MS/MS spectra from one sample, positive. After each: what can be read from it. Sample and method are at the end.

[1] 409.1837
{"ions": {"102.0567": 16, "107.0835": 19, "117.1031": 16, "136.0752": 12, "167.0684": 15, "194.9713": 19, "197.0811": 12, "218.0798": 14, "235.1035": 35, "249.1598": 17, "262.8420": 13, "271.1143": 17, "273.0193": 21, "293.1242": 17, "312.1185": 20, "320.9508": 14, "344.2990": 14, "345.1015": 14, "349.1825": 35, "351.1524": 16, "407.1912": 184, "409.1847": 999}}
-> Tentative composition C16H34KO9+. This ion alone may not settle the call. Retention time: 148 s.

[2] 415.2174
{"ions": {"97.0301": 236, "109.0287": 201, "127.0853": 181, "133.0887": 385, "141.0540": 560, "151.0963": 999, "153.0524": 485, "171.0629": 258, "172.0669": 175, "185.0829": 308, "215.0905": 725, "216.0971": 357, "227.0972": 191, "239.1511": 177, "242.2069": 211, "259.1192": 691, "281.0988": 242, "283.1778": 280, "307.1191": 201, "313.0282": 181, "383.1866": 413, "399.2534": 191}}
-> Losses from the precursor: C5H8O4 to 283.1778. Low-mass fragments fit 97.0301 C5H5O2+. Retention time: 127 s.

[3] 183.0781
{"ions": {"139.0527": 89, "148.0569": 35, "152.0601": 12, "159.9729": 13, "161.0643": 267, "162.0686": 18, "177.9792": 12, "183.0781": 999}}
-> Reads as inorganic or metal-containing ion. A better scan would help confirm this. Estimated probability 0.76. Retention time: 138 s.

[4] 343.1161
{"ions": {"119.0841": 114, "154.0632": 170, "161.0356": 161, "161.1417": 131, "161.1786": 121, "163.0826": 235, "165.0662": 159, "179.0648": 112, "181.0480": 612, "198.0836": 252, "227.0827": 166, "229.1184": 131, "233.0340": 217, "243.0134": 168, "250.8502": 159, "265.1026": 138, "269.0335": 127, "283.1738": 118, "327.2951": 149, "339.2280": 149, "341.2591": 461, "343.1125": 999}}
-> Tentative composition C17H20NaO6+. Retention time: 129 s.

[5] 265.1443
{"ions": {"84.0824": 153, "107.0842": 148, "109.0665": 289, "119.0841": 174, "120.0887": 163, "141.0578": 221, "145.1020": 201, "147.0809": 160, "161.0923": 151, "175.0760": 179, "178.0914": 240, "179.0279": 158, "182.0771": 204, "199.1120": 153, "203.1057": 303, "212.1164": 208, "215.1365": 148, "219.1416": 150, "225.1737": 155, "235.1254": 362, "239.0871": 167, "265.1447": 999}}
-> Low-mass fragments fit 109.0665 C7H9O+, 84.0824 C5H10N+. Retention time: 126 s.

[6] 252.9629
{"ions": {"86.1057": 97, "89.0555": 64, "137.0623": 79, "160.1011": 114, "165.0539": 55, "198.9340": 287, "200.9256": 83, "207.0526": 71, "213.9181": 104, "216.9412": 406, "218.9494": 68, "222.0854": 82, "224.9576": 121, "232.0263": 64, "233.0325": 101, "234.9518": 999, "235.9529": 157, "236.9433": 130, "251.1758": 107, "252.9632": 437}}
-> Reads as inorganic or metal-containing ion. Estimated probability 0.80. Retention time: 128 s.

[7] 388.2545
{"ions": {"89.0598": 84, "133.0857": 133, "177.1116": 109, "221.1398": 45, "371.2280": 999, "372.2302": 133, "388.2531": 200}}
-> Likely Octaethylene glycol, OCCOCCOCCOCCOCCOCCOCCOCCO (C16H34O9, [M+NH4]+). Likely class: Organooxygen compounds. Estimated probability 0.88. Retention time: 149 s.
Candidates for C16H34O9 [M+NH4]+, with the chance of each: 0.88 Octaethylene glycol, OCCOCCOCCOCCOCCOCCOCCOCCO | 0.12 none of these
Annotated peaks: 388.2531 C16H38NO9+ (precursor) | 371.2280 C16H35O9+ (loss of NH3) | 177.1116 C8H17O4+ (piece *CCOCCOCCOCCO) | 133.0857 C6H13O3+ (piece *CCOCCOCCO) | 89.0598 C4H9O2+ (piece *CCOCCO)

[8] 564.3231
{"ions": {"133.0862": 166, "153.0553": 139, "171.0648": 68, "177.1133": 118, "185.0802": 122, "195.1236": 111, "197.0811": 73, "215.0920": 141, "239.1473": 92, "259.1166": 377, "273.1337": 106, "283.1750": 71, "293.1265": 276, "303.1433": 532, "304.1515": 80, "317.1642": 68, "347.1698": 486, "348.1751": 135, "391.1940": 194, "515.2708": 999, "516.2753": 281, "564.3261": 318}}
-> Not annotated. Retention time: 149 s.

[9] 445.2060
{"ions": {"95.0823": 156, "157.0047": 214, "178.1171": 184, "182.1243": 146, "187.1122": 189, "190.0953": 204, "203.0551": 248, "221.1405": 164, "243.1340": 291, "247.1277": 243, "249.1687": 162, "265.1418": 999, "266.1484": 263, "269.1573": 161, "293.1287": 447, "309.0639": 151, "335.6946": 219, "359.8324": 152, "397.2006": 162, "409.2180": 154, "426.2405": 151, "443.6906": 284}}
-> The ion is C21H33O10+. A better scan would help confirm this. Much of the strong signal is not assigned to this ion. Retention time: 153 s.

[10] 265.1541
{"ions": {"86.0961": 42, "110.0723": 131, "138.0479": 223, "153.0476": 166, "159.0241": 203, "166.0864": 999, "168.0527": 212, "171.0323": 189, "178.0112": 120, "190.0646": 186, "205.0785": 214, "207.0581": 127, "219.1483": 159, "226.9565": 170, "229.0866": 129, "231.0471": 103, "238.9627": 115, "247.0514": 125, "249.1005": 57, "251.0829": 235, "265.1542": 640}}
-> Losses from the precursor: CH2O2 to 219.1483. Tentative formulas, best first: C14H21N2O3+ (score 0.44, explains 40%). Retention time: 130 s.

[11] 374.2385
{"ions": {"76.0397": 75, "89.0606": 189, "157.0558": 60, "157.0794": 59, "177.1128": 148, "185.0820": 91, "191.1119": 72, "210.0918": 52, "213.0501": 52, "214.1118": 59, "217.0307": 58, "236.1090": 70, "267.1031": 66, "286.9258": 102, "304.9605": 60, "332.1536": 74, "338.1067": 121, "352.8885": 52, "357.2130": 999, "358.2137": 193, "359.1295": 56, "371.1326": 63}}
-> Ion C15H36NO9+, likely [M+NH4]+ of C15H32O9; structure open. Likely class: Glycerolipids. A better scan would help confirm this. Estimated probability 0.91. Retention time: 132 s.
Candidates for C15H32O9 [M+NH4]+, with the chance of each: 0.05 OCCOCCOCCOCCOCC(O)COCCOCCO (in silico) | 0.05 1,3-bis[2-[2-(2-hydroxyethoxy)ethoxy]ethoxy]propan-2-ol, OCCOCCOCCOCC(O)COCCOCCOCCO | 0.03 OCCOCCOCCOCCOCCOCC(O)COCCO (in silico) | 0.87 none of these
Annotated peaks: 357.2130 C15H33O9+ (loss of NH3) | 185.0820 C9H13O4+ | 177.1128 C8H17O4+ | 89.0606 C4H9O2+

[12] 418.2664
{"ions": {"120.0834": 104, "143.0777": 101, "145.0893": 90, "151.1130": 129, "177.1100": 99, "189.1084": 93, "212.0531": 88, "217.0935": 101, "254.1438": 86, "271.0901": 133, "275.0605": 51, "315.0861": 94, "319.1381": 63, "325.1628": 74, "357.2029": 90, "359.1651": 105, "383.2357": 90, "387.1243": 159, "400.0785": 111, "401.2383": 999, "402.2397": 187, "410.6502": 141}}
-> Ion C17H40NO10+, likely [M+NH4]+ of C17H36O10; structure open. Likely class: Glycerolipids. A better scan would help confirm this. Estimated probability 0.80. Retention time: 142 s.
Annotated peaks: 401.2383 C17H37O10+ (loss of NH3) | 151.1130 C10H15O+

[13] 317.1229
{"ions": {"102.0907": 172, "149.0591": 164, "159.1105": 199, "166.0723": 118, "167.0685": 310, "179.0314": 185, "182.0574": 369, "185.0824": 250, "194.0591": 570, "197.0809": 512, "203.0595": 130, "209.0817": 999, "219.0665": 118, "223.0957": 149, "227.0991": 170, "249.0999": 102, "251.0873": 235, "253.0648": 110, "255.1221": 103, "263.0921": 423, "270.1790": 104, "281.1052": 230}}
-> Tentative composition C14H21O8+. Estimated probability 0.83. Retention time: 135 s.
Annotated peaks: 281.1052 C14H17O6+ (loss of 2 H2O) | 263.0921 C14H15O5+ (loss of 3 H2O) | 255.1221 C13H19O5+ (loss of CH2O3) | 249.0999 C10H17O7+ (loss of C4H4O) | 223.0957 C12H15O4+ (loss of C2H6O4) | 219.0665 C12H11O4+ (loss of C2H10O4) | 209.0817 C11H13O4+ | 197.0809 C10H13O4+ | 185.0824 C9H13O4+ | 167.0685 C9H11O3+ | 149.0591 C9H9O2+

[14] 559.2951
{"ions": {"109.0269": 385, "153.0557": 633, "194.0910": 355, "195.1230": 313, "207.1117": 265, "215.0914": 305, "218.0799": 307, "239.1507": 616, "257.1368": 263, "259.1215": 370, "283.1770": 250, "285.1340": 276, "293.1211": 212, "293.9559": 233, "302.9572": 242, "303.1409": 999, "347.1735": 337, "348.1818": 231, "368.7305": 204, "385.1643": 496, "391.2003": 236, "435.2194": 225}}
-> Unassigned. Retention time: 158 s.

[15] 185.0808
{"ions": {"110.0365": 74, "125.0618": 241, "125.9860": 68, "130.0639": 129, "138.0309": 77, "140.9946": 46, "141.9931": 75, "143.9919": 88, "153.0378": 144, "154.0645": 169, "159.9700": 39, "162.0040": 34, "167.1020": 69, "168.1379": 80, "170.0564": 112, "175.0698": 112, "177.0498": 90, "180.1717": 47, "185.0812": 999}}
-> The ion is C9H13O4+. A better scan would help confirm this. Retention time: 132 s.

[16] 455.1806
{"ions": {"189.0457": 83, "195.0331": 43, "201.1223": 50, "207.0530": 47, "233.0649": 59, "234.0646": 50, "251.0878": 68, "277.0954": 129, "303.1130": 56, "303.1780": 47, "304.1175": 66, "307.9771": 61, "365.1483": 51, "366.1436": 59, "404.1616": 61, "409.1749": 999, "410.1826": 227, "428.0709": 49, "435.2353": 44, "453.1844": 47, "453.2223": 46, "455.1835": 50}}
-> Losses from the precursor: CH2O2 to 409.1749. Tentative formulas, best first: C24H27N2O7+ (score 0.53, explains 81%). Top candidate: [M+H]+ of C24H26N2O7. Assuming C24H27N2O7+: fragment formulas: 409.1749 C23H25N2O5+, 365.1483 C21H21N2O4+, 304.1175 C16H18NO5+, 303.1780 C22H23O+, 303.1130 C19H15N2O2+, 277.0954 C17H13N2O2+, 251.0878 C8H15N2O7+, 233.0649 C9H13O7+, 201.1223 C9H17N2O3+. Retention time: 149 s.

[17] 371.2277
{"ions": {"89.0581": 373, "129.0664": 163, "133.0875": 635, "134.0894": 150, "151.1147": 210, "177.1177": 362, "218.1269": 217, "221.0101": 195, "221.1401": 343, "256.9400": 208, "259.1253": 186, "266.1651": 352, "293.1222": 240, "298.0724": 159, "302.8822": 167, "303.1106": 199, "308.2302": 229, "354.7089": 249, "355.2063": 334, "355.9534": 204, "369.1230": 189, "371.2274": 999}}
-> Tentative composition C16H35O9+. Much of the strong signal is not assigned to this ion. Retention time: 150 s.

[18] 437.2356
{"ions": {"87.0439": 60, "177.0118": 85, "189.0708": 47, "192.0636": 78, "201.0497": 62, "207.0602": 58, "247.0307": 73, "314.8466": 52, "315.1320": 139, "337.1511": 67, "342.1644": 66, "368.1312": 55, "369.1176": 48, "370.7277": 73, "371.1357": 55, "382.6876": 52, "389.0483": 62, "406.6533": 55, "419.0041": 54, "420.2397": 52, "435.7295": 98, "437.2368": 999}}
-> Tentative composition C18H38NaO10+. This ion alone may not settle the call. Retention time: 158 s.

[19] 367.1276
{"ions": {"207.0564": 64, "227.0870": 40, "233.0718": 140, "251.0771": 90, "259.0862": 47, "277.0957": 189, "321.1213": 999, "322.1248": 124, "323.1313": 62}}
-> Losses from the precursor: CH2O2 to 321.1213. Tentative formulas, best first: C18H18F3N2O3+ (score 0.48, explains 83%). Retention time: 124 s.

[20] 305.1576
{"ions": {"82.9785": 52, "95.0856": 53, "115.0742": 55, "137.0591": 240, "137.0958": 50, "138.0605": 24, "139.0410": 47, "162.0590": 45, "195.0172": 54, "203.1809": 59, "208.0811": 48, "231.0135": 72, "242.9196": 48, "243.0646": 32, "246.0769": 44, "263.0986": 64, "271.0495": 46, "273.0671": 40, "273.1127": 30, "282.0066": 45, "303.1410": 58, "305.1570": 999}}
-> Tentative composition C12H26NaO7+. This ion alone may not settle the call. Retention time: 131 s.

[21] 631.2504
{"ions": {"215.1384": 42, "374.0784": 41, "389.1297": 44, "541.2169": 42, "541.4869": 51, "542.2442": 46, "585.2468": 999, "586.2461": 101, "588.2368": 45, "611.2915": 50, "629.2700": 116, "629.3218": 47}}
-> Losses from the precursor: CH2O2 to 585.2468. Tentative formulas, best first: C31H39N2O12+ (score 0.15, explains 77%). Retention time: 153 s.

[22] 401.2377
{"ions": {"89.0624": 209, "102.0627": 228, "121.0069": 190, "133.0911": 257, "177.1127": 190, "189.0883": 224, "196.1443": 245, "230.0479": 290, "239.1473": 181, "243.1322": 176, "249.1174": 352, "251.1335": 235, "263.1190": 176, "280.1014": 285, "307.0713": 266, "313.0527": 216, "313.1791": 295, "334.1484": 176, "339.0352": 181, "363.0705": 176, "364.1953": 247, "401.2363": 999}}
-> The ion is C17H37O10+. A better scan would help confirm this. Much of the strong signal is not assigned to this ion. Retention time: 142 s.

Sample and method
Species: Homo sapiens
Mass spectrometer: maXis
Study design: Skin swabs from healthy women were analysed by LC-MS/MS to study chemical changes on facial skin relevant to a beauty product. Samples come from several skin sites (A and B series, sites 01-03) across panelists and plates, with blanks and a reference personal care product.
Extract: ethanol-water 1:1
Material: facial skin swab
Method: C18 reverse phase, ESI positive, maXis
Clinical group: healthy
Title: Shiseido skin samples
MassIVE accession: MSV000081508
